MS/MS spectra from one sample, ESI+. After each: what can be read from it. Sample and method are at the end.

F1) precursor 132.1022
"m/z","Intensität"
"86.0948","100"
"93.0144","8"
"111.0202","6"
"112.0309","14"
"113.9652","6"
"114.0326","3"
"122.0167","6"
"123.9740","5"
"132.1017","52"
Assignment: The ion is C6H14NO2+. A better scan would help confirm this. Elutes at 2.5 min.

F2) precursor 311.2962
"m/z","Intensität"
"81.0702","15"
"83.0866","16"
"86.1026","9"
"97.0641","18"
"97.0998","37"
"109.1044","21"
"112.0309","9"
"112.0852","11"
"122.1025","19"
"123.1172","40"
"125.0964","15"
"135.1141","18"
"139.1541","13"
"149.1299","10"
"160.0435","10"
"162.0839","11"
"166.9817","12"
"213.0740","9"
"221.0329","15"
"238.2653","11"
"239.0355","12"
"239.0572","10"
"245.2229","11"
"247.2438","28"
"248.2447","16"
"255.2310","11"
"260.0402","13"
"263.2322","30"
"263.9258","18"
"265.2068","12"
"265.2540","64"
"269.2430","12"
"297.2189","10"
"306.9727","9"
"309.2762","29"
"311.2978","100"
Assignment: Precursor loses C2H6O to 265.2540. Small ions: 123.1172 C9H15+, 83.0866 C6H11+, 81.0702 C6H9+. No confident formula. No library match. Elutes at 2.8 min.

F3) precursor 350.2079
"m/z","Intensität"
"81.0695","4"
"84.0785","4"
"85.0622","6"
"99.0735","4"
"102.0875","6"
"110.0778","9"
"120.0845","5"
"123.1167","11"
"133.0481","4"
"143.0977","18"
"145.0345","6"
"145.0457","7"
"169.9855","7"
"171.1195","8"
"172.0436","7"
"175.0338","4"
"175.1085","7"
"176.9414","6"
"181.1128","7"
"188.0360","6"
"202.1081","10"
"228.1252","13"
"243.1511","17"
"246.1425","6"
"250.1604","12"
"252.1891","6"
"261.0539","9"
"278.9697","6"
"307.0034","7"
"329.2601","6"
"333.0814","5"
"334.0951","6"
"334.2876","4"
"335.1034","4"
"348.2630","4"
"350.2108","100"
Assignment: Tentative composition C18H28N3O4+. A better scan would help confirm this. Elutes at 2.8 min.

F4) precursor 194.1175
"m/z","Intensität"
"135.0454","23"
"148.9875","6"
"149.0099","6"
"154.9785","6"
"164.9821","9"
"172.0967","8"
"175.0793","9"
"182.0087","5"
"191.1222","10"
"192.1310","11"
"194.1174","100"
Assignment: Tentative composition C11H16NO2+. Elutes at 2.9 min.

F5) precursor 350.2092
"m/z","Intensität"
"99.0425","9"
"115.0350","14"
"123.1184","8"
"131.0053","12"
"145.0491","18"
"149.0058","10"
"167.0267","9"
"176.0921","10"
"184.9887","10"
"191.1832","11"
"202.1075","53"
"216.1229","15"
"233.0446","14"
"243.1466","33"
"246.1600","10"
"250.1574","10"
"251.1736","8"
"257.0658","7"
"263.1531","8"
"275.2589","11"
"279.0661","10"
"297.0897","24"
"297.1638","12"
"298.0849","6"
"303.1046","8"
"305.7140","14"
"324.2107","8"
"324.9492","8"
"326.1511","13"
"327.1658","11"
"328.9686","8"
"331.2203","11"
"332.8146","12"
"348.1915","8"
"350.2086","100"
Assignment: Tentative composition C18H28N3O4+. A better scan would help confirm this. Elutes at 2.8 min.

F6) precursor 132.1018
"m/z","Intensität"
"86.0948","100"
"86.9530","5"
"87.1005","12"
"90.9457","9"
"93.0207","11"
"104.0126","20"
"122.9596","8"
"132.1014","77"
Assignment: The ion is C6H14NO2+. Elutes at 2.5 min.

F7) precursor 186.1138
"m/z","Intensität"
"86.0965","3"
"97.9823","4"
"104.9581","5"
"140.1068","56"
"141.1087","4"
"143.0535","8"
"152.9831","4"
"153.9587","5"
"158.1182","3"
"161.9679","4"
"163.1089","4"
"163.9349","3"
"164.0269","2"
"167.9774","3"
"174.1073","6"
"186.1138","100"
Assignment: Ion C9H16NO3+, likely [M+H]+ of C9H15NO3; structure open. A better scan would help confirm this. Elutes at 2.7 min.

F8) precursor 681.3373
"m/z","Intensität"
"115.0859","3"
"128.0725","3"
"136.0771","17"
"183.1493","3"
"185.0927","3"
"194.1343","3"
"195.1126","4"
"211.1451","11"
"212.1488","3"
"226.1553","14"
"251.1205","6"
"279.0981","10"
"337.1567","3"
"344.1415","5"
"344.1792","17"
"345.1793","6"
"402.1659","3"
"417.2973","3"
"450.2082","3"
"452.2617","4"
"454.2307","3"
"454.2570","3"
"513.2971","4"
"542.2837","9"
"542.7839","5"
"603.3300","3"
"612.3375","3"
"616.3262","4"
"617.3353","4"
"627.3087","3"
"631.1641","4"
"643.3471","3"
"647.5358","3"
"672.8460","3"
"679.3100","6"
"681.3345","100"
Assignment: Precursor loses 3 H2O to 627.3087. Small ions: 115.0859 C5H11N2O+. No confident formula. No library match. Elutes at 2.6 min.

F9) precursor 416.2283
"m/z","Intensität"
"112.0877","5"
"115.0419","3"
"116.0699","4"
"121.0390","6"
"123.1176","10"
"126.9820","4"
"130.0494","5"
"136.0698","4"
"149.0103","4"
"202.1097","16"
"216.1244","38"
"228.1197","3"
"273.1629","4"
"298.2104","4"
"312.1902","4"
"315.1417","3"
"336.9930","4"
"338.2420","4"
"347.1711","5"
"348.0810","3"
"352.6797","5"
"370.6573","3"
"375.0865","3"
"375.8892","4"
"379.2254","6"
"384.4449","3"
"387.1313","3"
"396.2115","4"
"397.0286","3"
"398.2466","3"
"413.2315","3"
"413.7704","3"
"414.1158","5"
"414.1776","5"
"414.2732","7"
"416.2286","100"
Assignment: The ion is C20H34NO8+. A better scan would help confirm this. Elutes at 2.5 min.

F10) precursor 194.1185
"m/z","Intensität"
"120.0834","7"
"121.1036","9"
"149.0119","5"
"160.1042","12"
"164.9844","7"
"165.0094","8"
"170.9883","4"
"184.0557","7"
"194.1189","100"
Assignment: Tentative composition C11H16NO2+. A better scan would help confirm this. Elutes at 2.7 min.

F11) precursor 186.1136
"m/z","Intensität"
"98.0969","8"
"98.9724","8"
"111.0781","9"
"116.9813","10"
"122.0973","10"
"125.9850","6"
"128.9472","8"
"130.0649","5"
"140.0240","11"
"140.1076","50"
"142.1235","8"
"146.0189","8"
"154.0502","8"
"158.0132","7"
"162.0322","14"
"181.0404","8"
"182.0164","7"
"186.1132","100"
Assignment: Precursor loses CO2 to 142.1235, CH2O2 to 140.1076, CH2O2 + H2O to 122.0973. The ion is C9H16NO3+. A better scan would help confirm this. Elutes at 2.7 min.

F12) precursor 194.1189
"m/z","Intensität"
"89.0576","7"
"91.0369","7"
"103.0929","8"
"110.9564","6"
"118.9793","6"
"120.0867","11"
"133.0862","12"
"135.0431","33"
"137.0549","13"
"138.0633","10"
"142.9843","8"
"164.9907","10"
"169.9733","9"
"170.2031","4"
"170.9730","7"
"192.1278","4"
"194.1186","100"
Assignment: The ion is C11H16NO2+. A better scan would help confirm this. Elutes at 2.5 min.

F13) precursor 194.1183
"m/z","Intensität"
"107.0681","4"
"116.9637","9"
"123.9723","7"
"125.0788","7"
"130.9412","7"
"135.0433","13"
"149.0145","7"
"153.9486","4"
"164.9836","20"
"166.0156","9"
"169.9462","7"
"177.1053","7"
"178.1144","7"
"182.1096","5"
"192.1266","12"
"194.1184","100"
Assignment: Tentative composition C11H16NO2+. A better scan would help confirm this. Elutes at 2.9 min.

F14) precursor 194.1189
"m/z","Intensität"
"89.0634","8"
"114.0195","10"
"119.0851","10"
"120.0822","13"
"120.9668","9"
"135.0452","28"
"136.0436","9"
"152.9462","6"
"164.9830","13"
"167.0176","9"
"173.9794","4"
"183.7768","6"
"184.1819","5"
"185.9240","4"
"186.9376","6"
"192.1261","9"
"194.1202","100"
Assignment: Precursor loses C3H9N to 135.0452. Small ions: 119.0851 C9H11+. No confident formula. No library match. Elutes at 2.8 min.

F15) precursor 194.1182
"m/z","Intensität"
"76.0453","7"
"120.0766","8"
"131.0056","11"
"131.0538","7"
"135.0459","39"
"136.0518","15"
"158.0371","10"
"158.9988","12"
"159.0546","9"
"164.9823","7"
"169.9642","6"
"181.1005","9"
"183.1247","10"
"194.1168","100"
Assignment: Precursor loses C3H9N to 135.0459. Tentative composition C11H16NO2+. Elutes at 2.9 min.

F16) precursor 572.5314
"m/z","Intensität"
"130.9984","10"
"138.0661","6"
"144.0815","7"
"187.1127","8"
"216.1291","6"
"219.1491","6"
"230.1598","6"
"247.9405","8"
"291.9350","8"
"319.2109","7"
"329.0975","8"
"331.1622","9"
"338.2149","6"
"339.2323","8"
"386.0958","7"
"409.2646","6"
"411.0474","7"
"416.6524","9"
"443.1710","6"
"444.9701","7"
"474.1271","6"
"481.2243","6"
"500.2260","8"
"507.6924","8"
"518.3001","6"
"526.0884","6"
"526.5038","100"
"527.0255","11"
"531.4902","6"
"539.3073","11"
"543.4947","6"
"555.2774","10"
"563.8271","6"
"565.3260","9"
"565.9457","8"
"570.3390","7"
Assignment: Small ions: 144.0815 C10H10N+, 138.0661 C6H8N3O+. No confident formula. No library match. Elutes at 2.8 min.

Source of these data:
Source: Mus musculus
MS platform: maXis
Preparation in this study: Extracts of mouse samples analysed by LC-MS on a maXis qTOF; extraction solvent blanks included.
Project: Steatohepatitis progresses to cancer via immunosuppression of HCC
